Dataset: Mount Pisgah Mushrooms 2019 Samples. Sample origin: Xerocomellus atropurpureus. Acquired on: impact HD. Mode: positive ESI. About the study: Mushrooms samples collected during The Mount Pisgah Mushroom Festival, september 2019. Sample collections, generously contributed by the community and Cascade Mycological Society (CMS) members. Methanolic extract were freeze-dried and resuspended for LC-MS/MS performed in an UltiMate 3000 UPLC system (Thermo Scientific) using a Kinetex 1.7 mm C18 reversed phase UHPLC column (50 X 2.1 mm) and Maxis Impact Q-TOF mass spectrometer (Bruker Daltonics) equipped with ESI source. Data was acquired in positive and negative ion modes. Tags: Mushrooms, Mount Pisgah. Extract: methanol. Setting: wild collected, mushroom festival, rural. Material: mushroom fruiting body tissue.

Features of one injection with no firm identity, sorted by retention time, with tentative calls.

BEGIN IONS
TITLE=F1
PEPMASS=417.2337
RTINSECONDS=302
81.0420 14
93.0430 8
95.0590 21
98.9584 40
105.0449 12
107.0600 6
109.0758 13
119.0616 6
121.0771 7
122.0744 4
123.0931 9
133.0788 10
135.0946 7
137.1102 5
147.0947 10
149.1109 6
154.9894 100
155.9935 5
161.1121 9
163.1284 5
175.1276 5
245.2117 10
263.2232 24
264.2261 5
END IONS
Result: Fragments with one fitting formula: 109.0758 C6H9N2+, 107.0600 C6H7N2+, 105.0449 C6H5N2+. No formula scored well. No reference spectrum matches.

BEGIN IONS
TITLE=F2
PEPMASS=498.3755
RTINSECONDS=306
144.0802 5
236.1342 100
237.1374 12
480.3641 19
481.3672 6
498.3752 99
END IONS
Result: Mass differences fit H2O to 480.3641. Fragments with one fitting formula: 144.0802 C10H10N+. No formula scored well. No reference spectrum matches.

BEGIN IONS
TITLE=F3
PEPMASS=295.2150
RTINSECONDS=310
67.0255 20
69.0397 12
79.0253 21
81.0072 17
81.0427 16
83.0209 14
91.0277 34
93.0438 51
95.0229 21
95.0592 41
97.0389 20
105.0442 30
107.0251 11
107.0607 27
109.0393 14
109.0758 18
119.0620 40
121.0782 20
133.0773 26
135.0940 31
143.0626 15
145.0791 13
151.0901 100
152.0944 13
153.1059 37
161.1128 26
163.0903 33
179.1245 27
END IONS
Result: Fragments with one fitting formula: 109.0758 C6H9N2+, 107.0607 C6H7N2+, 105.0442 C6H5N2+. No formula scored well. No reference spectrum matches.

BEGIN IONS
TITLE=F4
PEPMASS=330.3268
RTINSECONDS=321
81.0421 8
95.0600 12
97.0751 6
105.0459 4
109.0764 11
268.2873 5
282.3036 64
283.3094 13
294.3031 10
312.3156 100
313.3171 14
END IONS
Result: Mass differences fit H2O to 312.3156. Fragments with one fitting formula: 109.0764 C6H9N2+, 95.0600 C5H7N2+. No formula scored well. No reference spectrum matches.

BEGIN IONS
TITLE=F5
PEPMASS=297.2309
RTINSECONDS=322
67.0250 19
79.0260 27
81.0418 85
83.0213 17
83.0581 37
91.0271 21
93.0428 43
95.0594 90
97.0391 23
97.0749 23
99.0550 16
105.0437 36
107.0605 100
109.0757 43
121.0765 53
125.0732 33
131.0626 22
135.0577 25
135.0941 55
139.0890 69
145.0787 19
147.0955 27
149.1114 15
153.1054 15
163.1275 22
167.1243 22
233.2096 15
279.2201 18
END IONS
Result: Mass differences fit H2O to 279.2201. Fragments with one fitting formula: 109.0757 C6H9N2+, 107.0605 C6H7N2+, 97.0391 C4H5N2O+. No formula scored well. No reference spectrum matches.

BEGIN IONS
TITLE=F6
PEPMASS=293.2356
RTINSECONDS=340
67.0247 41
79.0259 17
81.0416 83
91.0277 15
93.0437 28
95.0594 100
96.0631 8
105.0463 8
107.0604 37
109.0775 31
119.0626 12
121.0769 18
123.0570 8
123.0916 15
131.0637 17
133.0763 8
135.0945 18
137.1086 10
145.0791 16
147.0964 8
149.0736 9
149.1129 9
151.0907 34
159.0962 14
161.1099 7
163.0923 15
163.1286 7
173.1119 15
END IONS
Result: Fragments with one fitting formula: 133.0763 C8H9N2+. No formula scored well. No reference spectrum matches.

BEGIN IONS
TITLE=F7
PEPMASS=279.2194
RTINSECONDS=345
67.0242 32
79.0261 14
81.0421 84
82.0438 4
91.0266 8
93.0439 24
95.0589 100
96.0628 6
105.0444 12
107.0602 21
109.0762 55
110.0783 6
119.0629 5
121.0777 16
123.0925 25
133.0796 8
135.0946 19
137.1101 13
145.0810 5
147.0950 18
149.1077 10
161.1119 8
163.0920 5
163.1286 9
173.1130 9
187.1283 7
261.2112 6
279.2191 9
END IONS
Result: Fragments with one fitting formula: 149.1077 C9H13N2+, 123.0925 C7H11N2+, 109.0762 C6H9N2+, 107.0602 C6H7N2+, 105.0444 C6H5N2+. No formula scored well. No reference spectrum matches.

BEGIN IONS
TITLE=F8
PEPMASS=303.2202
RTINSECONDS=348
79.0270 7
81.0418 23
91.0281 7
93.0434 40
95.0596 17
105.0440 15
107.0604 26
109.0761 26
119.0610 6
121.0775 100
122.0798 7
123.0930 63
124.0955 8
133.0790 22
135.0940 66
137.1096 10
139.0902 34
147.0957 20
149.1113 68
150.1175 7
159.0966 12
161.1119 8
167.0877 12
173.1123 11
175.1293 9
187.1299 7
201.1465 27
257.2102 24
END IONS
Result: Fragments with one fitting formula: 95.0596 C5H7N2+. No formula scored well. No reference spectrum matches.

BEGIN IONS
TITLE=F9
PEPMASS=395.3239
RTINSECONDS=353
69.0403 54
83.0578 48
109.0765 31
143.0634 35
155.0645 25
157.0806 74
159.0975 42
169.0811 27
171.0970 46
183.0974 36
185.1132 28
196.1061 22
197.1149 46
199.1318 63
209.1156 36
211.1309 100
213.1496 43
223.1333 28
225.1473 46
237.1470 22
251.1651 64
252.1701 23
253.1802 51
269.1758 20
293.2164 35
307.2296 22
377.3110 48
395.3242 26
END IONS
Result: Mass differences fit H2O to 377.3110. Fragments with one fitting formula: 109.0765 C6H9N2+. No formula scored well. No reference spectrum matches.

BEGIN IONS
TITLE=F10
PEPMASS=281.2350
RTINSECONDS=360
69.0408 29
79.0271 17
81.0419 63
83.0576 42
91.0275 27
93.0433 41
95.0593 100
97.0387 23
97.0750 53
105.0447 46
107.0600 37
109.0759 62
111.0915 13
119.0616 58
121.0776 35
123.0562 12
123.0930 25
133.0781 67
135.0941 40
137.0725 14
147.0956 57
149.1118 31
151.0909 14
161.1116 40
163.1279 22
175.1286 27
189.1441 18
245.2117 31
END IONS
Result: Fragments with one fitting formula: 111.0915 C6H11N2+, 109.0759 C6H9N2+, 107.0600 C6H7N2+. No formula scored well. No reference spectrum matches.

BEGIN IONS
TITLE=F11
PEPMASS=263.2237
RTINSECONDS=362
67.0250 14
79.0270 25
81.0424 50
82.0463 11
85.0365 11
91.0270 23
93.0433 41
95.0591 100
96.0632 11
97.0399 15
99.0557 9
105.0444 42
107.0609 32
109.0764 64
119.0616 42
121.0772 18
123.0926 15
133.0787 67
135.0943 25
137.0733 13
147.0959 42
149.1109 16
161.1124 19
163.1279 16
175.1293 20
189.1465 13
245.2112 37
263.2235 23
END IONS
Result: Tentative composition C14H31O4+. May be an in-source fragment. Much of the strong signal is not assigned to this ion.

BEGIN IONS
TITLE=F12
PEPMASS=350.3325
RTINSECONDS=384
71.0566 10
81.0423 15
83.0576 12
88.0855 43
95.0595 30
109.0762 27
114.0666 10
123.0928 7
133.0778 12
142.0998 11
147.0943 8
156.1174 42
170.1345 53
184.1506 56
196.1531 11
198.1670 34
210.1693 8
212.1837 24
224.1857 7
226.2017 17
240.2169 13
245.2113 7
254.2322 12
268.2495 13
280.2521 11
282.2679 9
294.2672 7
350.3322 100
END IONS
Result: Mass differences fit C5H8 to 282.2679. Fragments with one fitting formula: 109.0762 C6H9N2+. No formula scored well. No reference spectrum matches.

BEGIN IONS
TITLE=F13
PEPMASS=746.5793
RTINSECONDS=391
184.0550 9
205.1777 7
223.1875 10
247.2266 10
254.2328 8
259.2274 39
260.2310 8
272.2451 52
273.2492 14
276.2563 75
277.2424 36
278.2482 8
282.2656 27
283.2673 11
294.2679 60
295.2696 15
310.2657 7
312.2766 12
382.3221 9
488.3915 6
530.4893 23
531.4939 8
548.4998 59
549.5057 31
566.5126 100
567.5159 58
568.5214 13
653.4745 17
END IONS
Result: A weak lead: HexCer 35:1;O4, C41H79NO10, [M+H]+.

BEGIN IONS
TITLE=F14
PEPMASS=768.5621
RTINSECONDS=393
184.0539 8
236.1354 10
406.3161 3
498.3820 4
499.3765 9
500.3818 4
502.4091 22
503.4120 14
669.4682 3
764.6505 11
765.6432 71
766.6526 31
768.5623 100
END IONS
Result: Tentative composition C43H78NO10+. This scan alone may not settle the call.

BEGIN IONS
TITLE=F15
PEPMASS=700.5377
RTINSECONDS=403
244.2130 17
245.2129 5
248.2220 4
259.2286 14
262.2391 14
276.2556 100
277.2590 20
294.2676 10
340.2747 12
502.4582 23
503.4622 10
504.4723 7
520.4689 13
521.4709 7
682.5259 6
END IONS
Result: Tentative composition C39H74NO9+.

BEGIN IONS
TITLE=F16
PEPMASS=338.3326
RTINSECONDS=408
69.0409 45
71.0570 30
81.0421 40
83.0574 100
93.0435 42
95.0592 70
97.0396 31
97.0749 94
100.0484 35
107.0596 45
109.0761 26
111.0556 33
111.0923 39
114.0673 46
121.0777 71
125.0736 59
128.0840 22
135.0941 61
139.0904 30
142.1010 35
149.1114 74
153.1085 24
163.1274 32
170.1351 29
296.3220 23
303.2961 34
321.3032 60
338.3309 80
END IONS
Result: Mass differences fit C2H2O to 296.3220. Fragments with one fitting formula: 111.0923 C6H11N2+, 111.0556 C5H7N2O+, 109.0761 C6H9N2+, 107.0596 C6H7N2+, 97.0396 C4H5N2O+. No formula scored well. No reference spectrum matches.

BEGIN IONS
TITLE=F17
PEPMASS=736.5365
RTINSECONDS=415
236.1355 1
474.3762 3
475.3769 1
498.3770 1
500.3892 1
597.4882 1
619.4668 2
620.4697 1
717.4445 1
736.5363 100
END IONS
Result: Tentative composition C40H75NNaO9+. Another ion of the same compound would help confirm this.

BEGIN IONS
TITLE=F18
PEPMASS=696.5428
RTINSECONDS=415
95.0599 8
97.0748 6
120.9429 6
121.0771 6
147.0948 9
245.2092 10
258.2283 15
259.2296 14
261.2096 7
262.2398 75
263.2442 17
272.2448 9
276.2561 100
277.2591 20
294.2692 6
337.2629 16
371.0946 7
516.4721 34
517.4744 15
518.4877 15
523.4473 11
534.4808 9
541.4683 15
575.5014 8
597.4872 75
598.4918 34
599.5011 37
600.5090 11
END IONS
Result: Tentative composition C40H74NO8+. Another ion of the same compound would help confirm this.

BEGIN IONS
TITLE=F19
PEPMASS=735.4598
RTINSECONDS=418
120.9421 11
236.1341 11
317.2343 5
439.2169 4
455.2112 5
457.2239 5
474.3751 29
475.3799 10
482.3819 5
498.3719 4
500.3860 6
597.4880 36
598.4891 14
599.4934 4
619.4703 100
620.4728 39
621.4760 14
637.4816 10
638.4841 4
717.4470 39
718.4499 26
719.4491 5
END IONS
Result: Tentative composition C39H69NaO9P+. This scan alone may not settle the call.
